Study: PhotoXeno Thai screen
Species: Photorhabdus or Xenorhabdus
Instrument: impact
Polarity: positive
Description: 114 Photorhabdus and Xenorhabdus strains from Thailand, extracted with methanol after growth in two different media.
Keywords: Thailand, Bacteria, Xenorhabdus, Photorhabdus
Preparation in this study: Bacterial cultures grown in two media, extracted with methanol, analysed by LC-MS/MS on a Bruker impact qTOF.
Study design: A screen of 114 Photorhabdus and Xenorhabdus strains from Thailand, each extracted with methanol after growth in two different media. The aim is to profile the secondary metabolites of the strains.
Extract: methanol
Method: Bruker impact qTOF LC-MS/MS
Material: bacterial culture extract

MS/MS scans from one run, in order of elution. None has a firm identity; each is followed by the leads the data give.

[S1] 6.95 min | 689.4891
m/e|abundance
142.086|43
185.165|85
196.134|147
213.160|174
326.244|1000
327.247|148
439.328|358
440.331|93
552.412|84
Likely formula C37H64N6O6 ([M+H]+, ion C37H65N6O6+).
Ranked candidates for C37H64N6O6 [M+H]+: CNC(C(=O)NC(C(=O)N(C)C(C(=O)N(C)C(C(=O)N(C)C(C(=O)NCCc1ccc(O)cc1)C(C)C)C(C)C)C(C)C)C(C)C)C(C)C 0.08 | CNC(C(=O)NC(C(=O)N(C)C(C(=O)N(C)C(C(=O)N(C)C(C(=O)NCC(O)c1ccccc1)C(C)C)C(C)C)C(C)C)C(C)C)C(C)C 0.07 | CNC(C(=O)NC(C(=O)N(C)C(C(=O)N(C)C(C(=O)N(C)C(C(=O)NCCc1ccccc1O)C(C)C)C(C)C)C(C)C)C(C)C)C(C)C (in silico) 0.05 | CNC(C(=O)NC(C(=O)N(C)C(C(=O)N(C)C(C(=O)N(C)C(C(=O)NCCc1cccc(O)c1)C(C)C)C(C)C)C(C)C)C(C)C)C(C)C (in silico) 0.03 | other 0.77
Peak assignments: m/z 142.086 C7H12NO2+ | m/z 185.165 C10H21N2O+ | m/z 196.134 C11H18NO2+ | m/z 213.160 C11H21N2O2+

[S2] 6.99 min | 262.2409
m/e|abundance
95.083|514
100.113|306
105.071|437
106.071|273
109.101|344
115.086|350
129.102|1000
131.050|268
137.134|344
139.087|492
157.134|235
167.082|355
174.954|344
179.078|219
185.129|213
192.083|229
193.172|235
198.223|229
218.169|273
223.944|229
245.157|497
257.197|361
Fragments with one fitting formula: 100.113 C6H14N+.

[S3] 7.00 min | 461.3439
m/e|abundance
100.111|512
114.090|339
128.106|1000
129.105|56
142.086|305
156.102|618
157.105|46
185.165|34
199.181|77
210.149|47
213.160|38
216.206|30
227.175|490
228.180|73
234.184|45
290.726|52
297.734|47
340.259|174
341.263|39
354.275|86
Likely formula C26H44N4O3 ([M+H]+, ion C26H45N4O3+). A better scan would help confirm this.
Peak assignments: m/z 100.111 C6H14N+ | m/z 114.090 C6H12NO+ | m/z 128.106 C7H14NO+ | m/z 142.086 C7H12NO2+ | m/z 156.102 C8H14NO2+ | m/z 199.181 C11H23N2O+ | m/z 210.149 C12H20NO2+ | m/z 234.184 C15H24NO+
